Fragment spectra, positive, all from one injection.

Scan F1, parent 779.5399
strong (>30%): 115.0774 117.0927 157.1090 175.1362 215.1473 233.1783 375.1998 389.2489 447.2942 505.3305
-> Fragments with one fitting formula: 117.0927 C6H13O2+, 115.0774 C6H11O2+. It comes off at 538 s.

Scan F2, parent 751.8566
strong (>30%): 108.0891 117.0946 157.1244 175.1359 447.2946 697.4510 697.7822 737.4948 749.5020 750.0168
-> Fragments with one fitting formula: 157.1244 C9H17O2+. It comes off at 577 s.

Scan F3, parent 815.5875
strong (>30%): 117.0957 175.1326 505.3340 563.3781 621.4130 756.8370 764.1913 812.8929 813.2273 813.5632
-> Unknown. It comes off at 586 s.

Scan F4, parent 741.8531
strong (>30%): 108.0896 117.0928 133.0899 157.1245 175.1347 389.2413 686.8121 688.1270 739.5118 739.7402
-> Fragments with one fitting formula: 157.1245 C9H17O2+, 117.0928 C6H13O2+. It comes off at 591 s.

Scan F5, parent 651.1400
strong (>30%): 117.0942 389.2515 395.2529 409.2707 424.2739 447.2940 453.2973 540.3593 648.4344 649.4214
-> Unassigned. It comes off at 623 s.

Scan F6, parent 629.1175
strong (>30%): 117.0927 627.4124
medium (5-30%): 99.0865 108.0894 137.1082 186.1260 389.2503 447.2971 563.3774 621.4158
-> Fragments with one fitting formula: 137.1082 C8H13N2+, 117.0927 C6H13O2+. It comes off at 626 s.

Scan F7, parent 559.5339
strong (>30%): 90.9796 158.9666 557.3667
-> Reads as inorganic or metal-containing ion. This scan alone may not settle the call. It comes off at 695 s.

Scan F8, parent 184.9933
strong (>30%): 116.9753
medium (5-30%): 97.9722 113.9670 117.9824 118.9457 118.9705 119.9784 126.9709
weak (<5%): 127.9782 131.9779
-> Reads as inorganic or metal-containing ion. It comes off at 740 s.

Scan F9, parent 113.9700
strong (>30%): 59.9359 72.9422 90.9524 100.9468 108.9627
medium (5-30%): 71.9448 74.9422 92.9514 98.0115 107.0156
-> Reads as inorganic or metal-containing ion. It comes off at 744 s.

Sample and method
Organism or sample type: Mus musculus
MS platform: impact
Preparation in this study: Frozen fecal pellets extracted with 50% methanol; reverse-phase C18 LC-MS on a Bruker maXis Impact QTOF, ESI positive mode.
Health: Chagas disease (infected)
Time: day 90 post-infection
Method: LC-MS C18 positive ESI, maXis Impact
Material: feces
Extract: 50% methanol
Latitude and longitude as deposited: 32.84 N, 117.26 W
Treatment: Trypanosoma cruzi infection (CL+Luc)
Infection phase: post
